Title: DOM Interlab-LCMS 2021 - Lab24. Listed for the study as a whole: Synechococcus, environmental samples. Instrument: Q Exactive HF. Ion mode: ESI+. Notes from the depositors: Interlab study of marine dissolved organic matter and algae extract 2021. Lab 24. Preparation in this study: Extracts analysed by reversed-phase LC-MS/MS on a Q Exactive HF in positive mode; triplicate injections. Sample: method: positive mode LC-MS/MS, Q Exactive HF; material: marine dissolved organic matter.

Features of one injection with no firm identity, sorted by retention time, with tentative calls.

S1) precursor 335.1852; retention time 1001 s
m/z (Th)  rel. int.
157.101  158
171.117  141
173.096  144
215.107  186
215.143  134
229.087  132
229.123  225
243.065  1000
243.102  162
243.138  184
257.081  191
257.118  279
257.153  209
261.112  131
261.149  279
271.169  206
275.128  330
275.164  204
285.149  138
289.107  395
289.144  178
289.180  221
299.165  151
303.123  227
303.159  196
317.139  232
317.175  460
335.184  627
Tentative composition C19H27O5+. Estimated probability 0.84.
Peak formulas, by exact mass: 157.101 C12H13+ loss of C7H14O5 | 171.117 C13H15+ loss of C6H12O5 | 173.096 C12H13O+ loss of C7H14O4 | 215.107 C14H15O2+ loss of C5H12O3 | 215.143 C15H19O+ loss of C4H8O4 | 229.123 C15H17O2+ loss of C4H10O3 | 243.138 C16H19O2+ loss of C3H8O3 | 257.118 C16H17O3+ loss of C3H10O2 | 257.153 C17H21O2+ loss of C2H6O3 | 261.112 C15H17O4+ loss of C4H10O | 261.149 C16H21O3+ loss of C3H6O2 | 271.169 C18H23O2+ loss of CH2O2 + H2O | 275.128 C16H19O4+ loss of C3H8O | 275.164 C17H23O3+ loss of C2H4O2 | 285.149 C18H21O3+ loss of CH6O2 | 289.144 C17H21O4+ loss of C2H6O | 289.180 C18H25O3+ loss of CH2O2 | 299.165 C19H23O3+ loss of 2 H2O | 303.159 C18H23O4+ loss of CH4O | 317.175 C19H25O4+ loss of H2O | 335.184 C19H27O5+ (precursor)

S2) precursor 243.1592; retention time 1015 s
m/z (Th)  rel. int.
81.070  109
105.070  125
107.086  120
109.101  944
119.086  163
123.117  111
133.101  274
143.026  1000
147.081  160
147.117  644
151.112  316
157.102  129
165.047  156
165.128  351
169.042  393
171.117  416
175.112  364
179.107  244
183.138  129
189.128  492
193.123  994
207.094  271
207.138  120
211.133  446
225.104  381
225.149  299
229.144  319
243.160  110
Likely formula C13H22O4 ([M+H]+, ion C13H23O4+). Estimated probability 0.93.
Peak formulas, by exact mass: 81.070 C6H9+ loss of C7H14O4 | 105.070 C8H9+ loss of C5H14O4 | 107.086 C8H11+ loss of C5H12O4 | 109.101 C8H13+ loss of C5H10O4 | 119.086 C9H11+ loss of C4H12O4 | 123.117 C9H15+ loss of C4H8O4 | 133.101 C10H13+ loss of C3H10O4 | 147.081 C10H11O+ loss of C3H12O3 | 147.117 C11H15+ loss of C2H8O4 | 151.112 C10H15O+ loss of C3H8O3 | 157.102 C12H13+ loss of CH10O4 | 165.128 C11H17O+ loss of C2H6O3 | 171.117 C13H15+ loss of H8O4 | 175.112 C12H15O+ loss of CH8O3 | 179.107 C11H15O2+ loss of C2H8O2 | 183.138 C11H19O2+ loss of C2H4O2 | 189.128 C13H17O+ loss of 3 H2O | 193.123 C12H17O2+ loss of CH6O2 | 207.138 C13H19O2+ loss of 2 H2O | 211.133 C12H19O3+ loss of CH4O | 225.149 C13H21O3+ loss of H2O | 229.144 C12H21O4+ loss of CH2 | 243.160 C13H23O4+ (precursor)

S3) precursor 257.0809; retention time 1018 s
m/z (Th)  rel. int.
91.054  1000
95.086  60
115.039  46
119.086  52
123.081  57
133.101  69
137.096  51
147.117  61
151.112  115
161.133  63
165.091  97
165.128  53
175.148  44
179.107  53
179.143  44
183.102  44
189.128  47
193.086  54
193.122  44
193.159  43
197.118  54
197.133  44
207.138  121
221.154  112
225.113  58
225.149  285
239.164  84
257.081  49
Likely formula C15H12O4 ([M+H]+, ion C15H13O4+). Estimated probability 0.78.
Peak formulas, by exact mass: 91.054 C7H7+ loss of C8H6O4 | 115.039 C5H7O3+ loss of C10H6O | 257.081 C15H13O4+ (precursor)

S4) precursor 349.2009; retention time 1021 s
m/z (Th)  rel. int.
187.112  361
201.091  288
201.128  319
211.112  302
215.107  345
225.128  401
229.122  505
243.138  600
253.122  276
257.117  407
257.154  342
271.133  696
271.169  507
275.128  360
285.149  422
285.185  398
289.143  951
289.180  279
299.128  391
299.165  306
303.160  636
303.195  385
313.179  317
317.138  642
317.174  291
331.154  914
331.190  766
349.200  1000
Likely formula C20H28O5 ([M+H]+, ion C20H29O5+). Estimated probability 0.83.
Peak formulas, by exact mass: 187.112 C13H15O+ loss of C7H14O4 | 201.091 C13H13O2+ loss of C7H16O3 | 201.128 C14H17O+ loss of C6H12O4 | 215.107 C14H15O2+ loss of C6H14O3 | 229.122 C15H17O2+ loss of C5H12O3 | 243.138 C16H19O2+ loss of C4H10O3 | 253.122 C17H17O2+ loss of C3H12O3 | 257.154 C17H21O2+ loss of C3H8O3 | 271.133 C17H19O3+ loss of C3H10O2 | 271.169 C18H23O2+ loss of C2H6O3 | 275.128 C16H19O4+ loss of C4H10O | 285.149 C18H21O3+ loss of C2H8O2 | 285.185 C19H25O2+ loss of CH2O2 + H2O | 289.143 C17H21O4+ loss of C3H8O | 289.180 C18H25O3+ loss of C2H4O2 | 299.165 C19H23O3+ loss of CH6O2 | 303.160 C18H23O4+ loss of C2H6O | 303.195 C19H27O3+ loss of CH2O2 | 313.179 C20H25O3+ loss of 2 H2O | 317.174 C19H25O4+ loss of CH4O | 331.190 C20H27O4+ loss of H2O | 349.200 C20H29O5+ (precursor)

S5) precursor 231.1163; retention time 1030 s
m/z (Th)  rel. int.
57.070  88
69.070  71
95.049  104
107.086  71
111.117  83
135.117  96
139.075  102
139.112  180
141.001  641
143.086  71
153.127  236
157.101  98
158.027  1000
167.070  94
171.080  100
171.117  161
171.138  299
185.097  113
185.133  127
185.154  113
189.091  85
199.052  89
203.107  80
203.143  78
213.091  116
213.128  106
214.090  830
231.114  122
Tentative composition C10H19N2O2S+. Estimated probability 0.66.
Peak formulas, by exact mass: 57.070 C4H9+ loss of C6H10N2O2S | 69.070 C5H9+ loss of C5H10N2O2S | 95.049 C6H7O+ loss of C4H12N2OS | 107.086 C8H11+ loss of C2H8N2O2S | 111.117 C8H15+ loss of C2H4N2O2S | 135.117 C10H15+ loss of H4N2O2S | 139.075 C8H11O2+ loss of C2H8N2S | 139.112 C9H15O+ loss of CH4N2OS | 153.127 C10H17O+ loss of H2N2OS | 158.027 C6H8NO2S+ loss of C4H11N | 171.138 C10H19O2+ loss of N2S | 214.090 C10H16NO2S+ loss of NH3 | 231.114 C10H19N2O2S+ (precursor)

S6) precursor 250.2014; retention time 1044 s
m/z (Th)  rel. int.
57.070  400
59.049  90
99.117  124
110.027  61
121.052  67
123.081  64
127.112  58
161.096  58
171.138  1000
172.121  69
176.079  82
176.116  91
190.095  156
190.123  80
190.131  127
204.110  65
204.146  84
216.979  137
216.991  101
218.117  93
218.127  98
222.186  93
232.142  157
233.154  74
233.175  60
Tentative composition C12H28NO4+. Estimated probability 0.65.
Peak formulas, by exact mass: 57.070 C4H9+ loss of C8H19NO4 | 59.049 C3H7O+ loss of C9H21NO3 | 99.117 C7H15+ loss of C5H13NO4 | 123.081 C8H11O+ loss of C4H17NO3 | 127.112 C8H15O+ loss of C4H13NO3 | 171.138 C10H19O2+ loss of C2H9NO2 | 233.175 C12H25O4+ loss of NH3
Candidates for C12H24O4 [M+NH4]+, with the chance of each: 2-(2-hydroxyethoxy)ethyl octanoate, CCCCCCCC(=O)OCCOCCO: 0.17 | 2-(2-hydroxyethoxy)ethyl 6-methylheptanoate, CC(C)CCCCC(=O)OCCOCCO: 0.07 | none of these: 0.76

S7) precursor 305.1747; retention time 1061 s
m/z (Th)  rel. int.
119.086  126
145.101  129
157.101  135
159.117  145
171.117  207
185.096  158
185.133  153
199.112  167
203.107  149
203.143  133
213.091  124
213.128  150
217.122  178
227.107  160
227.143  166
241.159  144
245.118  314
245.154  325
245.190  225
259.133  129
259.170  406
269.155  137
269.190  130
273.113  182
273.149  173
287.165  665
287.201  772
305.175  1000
Ion formula C18H25O4+; adduct and structure open. Estimated probability 1.00.
Peak formulas, by exact mass: 119.086 C9H11+ loss of C9H14O4 | 145.101 C11H13+ loss of C7H12O4 | 157.101 C12H13+ loss of C6H12O4 | 159.117 C12H15+ loss of C6H10O4 | 171.117 C13H15+ loss of C5H10O4 | 185.096 C13H13O+ loss of C5H12O3 | 185.133 C14H17+ loss of C4H8O4 | 199.112 C14H15O+ loss of C4H10O3 | 203.107 C13H15O2+ loss of C5H10O2 | 203.143 C14H19O+ loss of C4H6O3 | 213.128 C15H17O+ loss of C3H8O3 | 217.122 C14H17O2+ loss of C4H8O2 | 227.107 C15H15O2+ loss of C3H10O2 | 227.143 C16H19O+ loss of C2H6O3 | 241.159 C17H21O+ loss of CH2O2 + H2O | 245.118 C15H17O3+ loss of C3H8O | 245.154 C16H21O2+ loss of C2H4O2 | 259.133 C16H19O3+ loss of C2H6O | 259.170 C17H23O2+ loss of CH2O2 | 269.155 C18H21O2+ loss of 2 H2O | 273.149 C17H21O3+ loss of CH4O | 287.165 C18H23O3+ loss of H2O | 305.175 C18H25O4+ (precursor)

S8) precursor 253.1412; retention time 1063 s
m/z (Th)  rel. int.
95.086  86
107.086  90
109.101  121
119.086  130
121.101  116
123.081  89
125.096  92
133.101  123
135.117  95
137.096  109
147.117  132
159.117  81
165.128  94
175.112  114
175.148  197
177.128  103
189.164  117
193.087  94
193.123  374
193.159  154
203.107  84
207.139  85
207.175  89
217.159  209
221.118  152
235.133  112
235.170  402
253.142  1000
Ion formula C12H22NaO4+; adduct and structure open. This ion alone may not settle the call. Estimated probability 0.98.
Peak formulas, by exact mass: 95.086 C7H11+ loss of C5H11NaO4 | 107.086 C8H11+ loss of C4H11NaO4 | 109.101 C8H13+ loss of C4H9NaO4 | 119.086 C9H11+ loss of C3H11NaO4 | 121.101 C9H13+ loss of C3H9NaO4 | 123.081 C8H11O+ loss of C4H11NaO3 | 125.096 C8H13O+ loss of C4H9NaO3 | 133.101 C10H13+ loss of C2H9NaO4 | 135.117 C10H15+ loss of C2H7NaO4 | 137.096 C9H13O+ loss of C3H9NaO3 | 147.117 C11H15+ loss of CH7NaO4 | 159.117 C12H15+ loss of H7NaO4 | 165.128 C11H17O+ loss of CH5NaO3 | 175.112 C12H15O+ loss of H7NaO3 | 177.128 C12H17O+ loss of H5NaO3 | 193.123 C12H17O2+ loss of H5NaO2 | 253.142 C12H22NaO4+ (precursor)
